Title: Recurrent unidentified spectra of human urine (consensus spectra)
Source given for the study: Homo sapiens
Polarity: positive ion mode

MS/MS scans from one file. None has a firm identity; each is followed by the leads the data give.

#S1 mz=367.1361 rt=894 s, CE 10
(367.1364, 100) [C16H24NaO8+ precursor]
(191.1043, 9) [C10H16NaO2+ (C6H8O6 lost)]
(178.2246, 2)
(341.0978, 2)
(265.9554, 1)
(192.0722, 1)
(240.1344, 1)
(89.9750, 1)
(336.8005, 1)
(62.0869, 1)
(89.0408, 1)
Result: Ion C16H24NaO8+, likely [M+Na]+ of C16H24O8; structure open. A better scan would help confirm this.

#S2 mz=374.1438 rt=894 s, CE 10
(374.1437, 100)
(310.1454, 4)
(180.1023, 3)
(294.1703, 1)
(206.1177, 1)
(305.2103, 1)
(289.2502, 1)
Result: Best ion formula, uncertain: C16H24NO9+. Another ion of the same compound would help confirm this.

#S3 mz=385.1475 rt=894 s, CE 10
(385.1470, 100) [C16H26NaO9+ precursor]
(209.1150, 51) [C10H18NaO3+ (C6H8O6 lost)]
(178.2263, 4)
(209.0808, 3) [C11H13O4+ (C5H13NaO5 lost)]
(209.1644, 2)
(357.8517, 1)
(54.9133, 1)
(214.9630, 1)
(358.0746, 1)
(265.1890, 1)
(234.7371, 1)
(345.9562, 1)
(346.1462, 1)
(362.0920, 1)
Result: Ion C16H26NaO9+, likely [M+Na]+ of C16H26O9; structure open. Another ion of the same compound would help confirm this.

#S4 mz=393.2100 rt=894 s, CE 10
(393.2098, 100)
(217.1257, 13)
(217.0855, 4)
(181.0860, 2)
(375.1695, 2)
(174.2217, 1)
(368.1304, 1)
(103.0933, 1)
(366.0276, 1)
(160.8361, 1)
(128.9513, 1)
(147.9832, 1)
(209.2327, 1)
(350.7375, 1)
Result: Best ion formula, uncertain: C16H34NaO9+. Another ion of the same compound would help confirm this.

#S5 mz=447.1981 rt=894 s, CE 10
(429.1866, 100) [C19H29N2O9+ (H2O lost)]
(447.1970, 64) [C19H31N2O10+ precursor]
(253.1549, 8) [C13H21N2O3+ (C6H10O7 lost)]
(288.0710, 5) [C11H14NO8+ (C8H17NO2 lost)]
(412.1593, 5)
(287.0875, 5) [C11H15N2O7+ (C8H16O3 lost)]
(271.1654, 5) [C13H23N2O4+ (C6H8O6 lost)]
(401.1125, 4)
(176.1667, 3)
(341.0911, 3)
(239.0857, 3)
(203.8007, 3)
(305.0974, 3)
(419.1209, 3)
Result: Best ion formula, uncertain: C19H31N2O10+. A better scan would help confirm this.

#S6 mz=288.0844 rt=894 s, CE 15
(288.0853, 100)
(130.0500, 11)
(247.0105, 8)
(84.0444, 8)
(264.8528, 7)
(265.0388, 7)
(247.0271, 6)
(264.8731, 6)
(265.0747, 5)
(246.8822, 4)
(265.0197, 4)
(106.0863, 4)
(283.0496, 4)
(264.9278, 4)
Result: Composition C13H15NNaO5+; not identified further. Another ion of the same compound would help confirm this.

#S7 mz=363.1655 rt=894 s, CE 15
(169.1224, 100) [C10H17O2+ (C6H10O7 lost)]
(159.1170, 25) [C12H15+]
(151.1119, 11) [C10H15O+]
(187.1330, 9) [C10H19O3+ (C6H8O6 lost)]
(141.1275, 7) [C9H17O+]
(133.1013, 6) [C10H13+]
(279.0417, 5)
(278.0444, 5)
(152.1151, 3)
(340.0706, 3)
(170.1258, 3)
(346.1775, 3)
(178.2252, 2)
(205.1432, 2)
Result: Ion C16H27O9+, likely [M+H]+ of C16H26O9; structure open.

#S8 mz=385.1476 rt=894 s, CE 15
(209.1150, 100) [C10H18NaO3+ (C6H8O6 lost)]
(385.1463, 69) [C16H26NaO9+ precursor]
(209.0802, 5) [C11H13O4+ (C5H13NaO5 lost)]
(344.0675, 5)
(191.1436, 4) [C13H19O+ (C3H7NaO8 lost)]
(199.0209, 4)
(135.0397, 3)
(139.9040, 3)
(120.8342, 3)
(361.8264, 3)
(340.0715, 3)
(64.0129, 3)
(160.0857, 3)
(132.8754, 3)
Result: Ion C16H26NaO9+, likely [M+Na]+ of C16H26O9; structure open. Another ion of the same compound would help confirm this.

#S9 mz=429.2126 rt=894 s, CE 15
(235.1697, 100) [C15H23O2+ (C6H10O7 lost)]
(253.1417, 14)
(253.1803, 11) [C15H25O3+ (C6H8O6 lost)]
(411.2020, 9) [C21H31O8+ (H2O lost)]
(359.0291, 8)
(429.2122, 7) [C21H33O9+ precursor]
(217.1591, 6) [C15H21O+]
(165.0910, 4)
(85.0288, 4)
(340.0962, 4)
(275.3352, 4)
(233.8964, 4)
(177.1282, 3)
(53.9792, 3)
Result: Best ion formula, uncertain: C21H33O9+.

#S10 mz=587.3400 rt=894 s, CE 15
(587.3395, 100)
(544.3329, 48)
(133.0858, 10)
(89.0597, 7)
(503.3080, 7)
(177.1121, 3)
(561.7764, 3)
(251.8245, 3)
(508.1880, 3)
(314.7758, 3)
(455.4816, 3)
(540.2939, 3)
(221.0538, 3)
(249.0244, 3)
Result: Low-mass fragments fit 133.0858 C6H13O3+, 89.0597 C4H9O2+. Possible markers: 133.0858 (polyethylene glycol unit), 89.0597 (polyethylene glycol unit). No confident formula. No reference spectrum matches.

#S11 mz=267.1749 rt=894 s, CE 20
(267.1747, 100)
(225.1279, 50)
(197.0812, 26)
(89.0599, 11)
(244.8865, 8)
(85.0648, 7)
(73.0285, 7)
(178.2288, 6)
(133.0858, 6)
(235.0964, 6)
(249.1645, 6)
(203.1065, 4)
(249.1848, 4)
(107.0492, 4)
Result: Best ion formula, uncertain: C19H23O+.

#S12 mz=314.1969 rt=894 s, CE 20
(314.1969, 100) [C16H28NO5+ precursor]
(111.0808, 36) [C7H11O+]
(308.9006, 25)
(250.9018, 9)
(85.0285, 7) [C4H5O2+]
(234.1131, 7) [C13H16NO3+ (C3H12O2 lost)]
(255.1232, 6) [C13H19O5+ (C3H9N lost)]
(290.8903, 5)
(60.0809, 4) [C3H10N+]
(153.0912, 4) [C9H13O2+ (C7H15NO3 lost)]
(144.9568, 4)
(145.0497, 3) [C6H9O4+ (C10H19NO lost)]
(268.9122, 3)
(93.0701, 3) [C7H9+]
Result: Ion C16H28NO5+, likely [M+H]+ of C16H27NO5; structure open. A better scan would help confirm this.

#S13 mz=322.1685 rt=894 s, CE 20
(305.1416, 100) [C14H25O5S+ (NH3 lost)]
(183.1380, 71) [C11H19O2+ (C3H9NO3S lost)]
(181.1225, 46) [C11H17O2+ (C3H11NO3S lost)]
(165.1274, 44) [C11H17O+ (C3H11NO4S lost)]
(299.0797, 40)
(322.1693, 34) [C14H28NO5S+ precursor]
(147.1170, 30) [C11H15+ (C3H13NO5S lost)]
(281.0695, 28)
(231.1052, 23) [C11H19O3S+ (C3H9NO2 lost)]
(179.1067, 22) [C11H15O2+ (C3H13NO3S lost)]
(199.1329, 22) [C11H19O3+ (C3H9NO2S lost)]
(174.0138, 21)
(259.1360, 18) [C13H23O3S+ (CH5NO2 lost)]
(295.0844, 15)
Result: Composition C14H28NO5S+; not identified further. A better scan would help confirm this.

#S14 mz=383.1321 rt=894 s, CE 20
(207.0995, 100) [C10H16NaO3+ (C6H8O6 lost)]
(383.1335, 19) [C16H24NaO9+ precursor]
(268.1268, 11)
(207.0658, 9) [C11H11O4+ (C5H13NaO5 lost)]
(342.0551, 8)
(279.0645, 8)
(341.0918, 7)
(280.0622, 4)
(365.1038, 4)
(323.0805, 3)
(199.0218, 3)
(251.0688, 3)
(336.8957, 3)
(251.1289, 3)
Result: Ion C16H24NaO9+, likely [M+Na]+ of C16H24O9; structure open. A better scan would help confirm this.

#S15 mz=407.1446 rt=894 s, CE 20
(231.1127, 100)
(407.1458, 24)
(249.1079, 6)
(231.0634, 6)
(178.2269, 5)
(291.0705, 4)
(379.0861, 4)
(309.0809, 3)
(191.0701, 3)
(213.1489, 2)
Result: Mass differences fit C6H8O6 to 231.1127. Candidate ion formulas, none certain: C19H23N2O8+, score 0.14. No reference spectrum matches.

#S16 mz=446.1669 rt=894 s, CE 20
(207.1020, 100) [C12H15O3+]
(270.1343, 70) [C13H20NO5+ (C6H8O6 lost)]
(225.1127, 60) [C12H17O4+]
(161.0963, 30) [C11H13O+]
(271.1181, 17) [C13H19O6+ (C6H9NO5 lost)]
(178.2280, 15)
(428.1389, 10)
(423.1707, 7)
(270.0763, 7)
(141.0187, 6) [C6H5O4+]
(270.1137, 6) [C16H16NO3+ (C3H12O8 lost)]
(360.0278, 6)
(253.1070, 5) [C13H17O5+ (C6H11NO6 lost)]
(250.9400, 5)
Result: Best ion formula, uncertain: C19H28NO11+.

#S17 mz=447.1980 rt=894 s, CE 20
(288.0715, 100) [C11H14NO8+ (C8H17NO2 lost)]
(429.1872, 64) [C19H29N2O9+ (H2O lost)]
(287.0874, 42) [C11H15N2O7+ (C8H16O3 lost)]
(447.1924, 32)
(253.1549, 29) [C13H21N2O3+ (C6H10O7 lost)]
(271.1653, 28) [C13H23N2O4+ (C6H8O6 lost)]
(429.1117, 23)
(305.0981, 21) [C11H17N2O8+ (C8H14O2 lost)]
(125.0959, 19) [C8H13O+]
(271.0940, 18)
(130.0496, 13) [C5H8NO3+]
(412.1603, 12) [C19H26NO9+ (H2O + NH3 lost)]
(129.0658, 11) [C5H9N2O2+]
(429.0627, 11)
Result: Best ion formula, uncertain: C19H31N2O10+. A better scan would help confirm this.

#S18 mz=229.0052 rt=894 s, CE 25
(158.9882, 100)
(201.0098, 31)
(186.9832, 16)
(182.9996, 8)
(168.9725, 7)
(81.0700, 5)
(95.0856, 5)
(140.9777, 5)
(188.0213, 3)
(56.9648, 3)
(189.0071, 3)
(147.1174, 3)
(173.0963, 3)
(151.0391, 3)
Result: Mass differences fit CO to 201.0098. No confident formula. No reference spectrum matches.

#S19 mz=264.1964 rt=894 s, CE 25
(58.0653, 100) [C3H8N+]
(259.0753, 36)
(241.0641, 28)
(241.0378, 13)
(120.0805, 10) [C8H10N+ (C8H16O2 lost)]
(84.9597, 10)
(222.8995, 7)
(197.0487, 7)
(240.9095, 6)
(102.0520, 5)
(72.0809, 4)
Result: Ion C16H26NO2+, likely [M+H]+ of C16H25NO2; structure open.
Chance of each structure for C16H25NO2 [M+H]+: Tramadol, COc1cccc(C2(O)CCCCC2CN(C)C)c1: 0.12; something else: 0.88

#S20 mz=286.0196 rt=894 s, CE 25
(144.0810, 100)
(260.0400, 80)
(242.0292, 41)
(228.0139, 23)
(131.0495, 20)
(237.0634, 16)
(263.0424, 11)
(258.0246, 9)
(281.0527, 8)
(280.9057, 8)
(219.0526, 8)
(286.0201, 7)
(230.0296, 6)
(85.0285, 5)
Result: Mass differences fit CO2 to 242.0292. Low-mass fragments fit 85.0285 C4H5O2+. No confident formula. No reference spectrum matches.

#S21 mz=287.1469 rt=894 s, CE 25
(287.1466, 100) [C12H24NaO6+ precursor]
(215.1256, 21) [C9H20NaO4+ (C3H4O2 lost)]
(245.0702, 4)
(159.0802, 2) [C11H11O+ (CH13NaO5 lost)]
(178.2143, 2)
(264.0403, 1)
(222.8989, 1)
(244.8860, 1)
(227.0588, 1)
(269.0476, 1)
(142.1593, 1)
(189.0438, 1)
(269.1900, 1)
(207.0546, 1)
Result: Ion C12H24NaO6+, likely [M+Na]+ of C12H24O6; structure open.

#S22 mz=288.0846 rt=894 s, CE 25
(84.0446, 100) [C4H6NO+]
(288.0853, 70) [C13H15NNaO5+ precursor]
(216.1289, 51)
(130.0501, 48) [C5H8NO3+ (C8H7NaO2 lost)]
(191.0704, 46) [C11H11O3+ (C2H4NNaO2 lost)]
(88.0756, 25) [C4H10NO+]
(270.1125, 24)
(106.0861, 20)
(264.8906, 18)
(98.0212, 18) [C2H5NNaO2+ (C11H10O3 lost)]
(108.0445, 18) [C6H6NO+ (C7H9NaO4 lost)]
(265.0375, 17)
(85.0283, 17) [C4H5O2+]
(141.0182, 17) [C6H5O4+ (C7H10NNaO lost)]
Result: Ion C13H15NNaO5+, likely [M+Na]+ of C13H15NO5; structure open. Another ion of the same compound would help confirm this.

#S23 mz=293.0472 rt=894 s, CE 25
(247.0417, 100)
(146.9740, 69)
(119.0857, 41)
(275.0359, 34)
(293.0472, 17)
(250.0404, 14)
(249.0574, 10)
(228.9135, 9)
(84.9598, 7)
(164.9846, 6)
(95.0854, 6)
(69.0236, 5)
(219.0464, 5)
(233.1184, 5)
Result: Mass differences fit H2O to 275.0359, HNCO to 250.0404, CO2 to 249.0574, CH2O2 to 247.0417. Low-mass fragments fit 119.0857 C9H11+. No confident formula. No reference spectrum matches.

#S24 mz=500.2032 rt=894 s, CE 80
(251.1179, 100) [C16H15N2O+]
(252.1258, 32) [C16H16N2O+•]
(279.1129, 22) [C17H15N2O2+]
(237.1023, 9) [C15H13N2O+]
(236.0944, 4)
(324.1709, 3)
(264.0895, 3)
(126.0549, 2)
Result: Best ion formula, uncertain: C25H30N3O8+.

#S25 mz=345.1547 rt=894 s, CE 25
(141.1275, 100) [C9H17O+]
(169.1225, 92) [C10H17O2+ (C6H8O6 lost)]
(133.1015, 21) [C10H13+]
(309.1849, 20)
(89.0600, 19) [C4H9O2+]
(296.0806, 18)
(262.0391, 18)
(327.1956, 17)
(151.1119, 16) [C10H15O+ (C6H10O7 lost)]
(85.0286, 16) [C4H5O2+]
(285.0547, 14)
(123.1170, 14) [C9H15+]
(133.0862, 13) [C6H13O3+]
(267.1747, 13)
Result: Best ion formula, uncertain: C16H25O8+.

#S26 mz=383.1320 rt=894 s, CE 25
(207.0998, 100) [C10H16NaO3+ (C6H8O6 lost)]
(207.0657, 29) [C11H11O4+ (C5H13NaO5 lost)]
(383.1343, 21) [C16H24NaO9+ precursor]
(342.0550, 9)
(341.0926, 5)
(296.0476, 4)
(360.0669, 3)
(99.0440, 3)
(243.0898, 3)
(343.0508, 3)
(337.0725, 3)
(207.1381, 2)
(270.7613, 2)
(263.0580, 2)
Result: Ion C16H24NaO9+, likely [M+Na]+ of C16H24O9; structure open. A better scan would help confirm this.

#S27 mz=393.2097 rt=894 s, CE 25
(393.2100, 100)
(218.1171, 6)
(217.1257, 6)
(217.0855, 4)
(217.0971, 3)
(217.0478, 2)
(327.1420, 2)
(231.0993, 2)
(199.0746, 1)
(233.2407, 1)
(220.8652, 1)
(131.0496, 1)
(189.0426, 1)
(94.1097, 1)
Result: Best ion formula, uncertain: C16H34NaO9+. Another ion of the same compound would help confirm this.

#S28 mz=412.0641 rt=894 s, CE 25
(332.1070, 100) [C16H18N3O3S+ (SO3 lost)]
(412.0652, 52) [C16H18N3O6S2+ precursor]
(151.0993, 33) [C9H13NO+•]
(182.0638, 25) [C9H12NOS+]
(331.0992, 23) [C16H17N3O3S+•]
(114.0664, 15) [C4H8N3O+]
(168.1025, 10) [C9H14NO2+]
(255.0552, 10)
(299.1260, 9)
(314.0960, 7) [C16H16N3O2S+ (H2O4S lost)]
(236.0228, 7) [C7H10NO6S+ (C9H8N2S lost)]
(236.1725, 6)
(155.9751, 6)
(110.0717, 6) [C5H8N3+]
Result: Ion C16H18N3O6S2+, likely [M+H]+ of C16H17N3O6S2; structure open. A better scan would help confirm this.

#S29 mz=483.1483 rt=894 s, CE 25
(307.1154, 100) [C14H20NaO6+ (C6H8O6 lost)]
(307.1518, 7) [C15H24NaO5+ (C5H4O7 lost)]
(190.0581, 5)
(483.1482, 5) [C20H28NaO12+ precursor]
(189.0542, 4) [C11H9O3+]
(251.1025, 3)
(205.0973, 3)
(188.0709, 2)
(285.0541, 2)
(191.0701, 2)
Result: Best ion formula, uncertain: C20H28NaO12+.
